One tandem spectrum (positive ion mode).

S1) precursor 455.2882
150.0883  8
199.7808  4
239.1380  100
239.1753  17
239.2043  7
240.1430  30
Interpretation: Ranked ion formulas (unconfirmed): C22H39N4O6+ 0.09. tR 1.5 min.

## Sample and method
Organism or sample type: Salinispora mooreana
MS platform: 6520 Quadrupole Time-of-Flight LC/MS
Extract: ethyl acetate
Medium: A1 medium
Strain: CNS_237
Time: day 12
Setting: isolation site: Palau
Data set: Salinispora chemotyping project
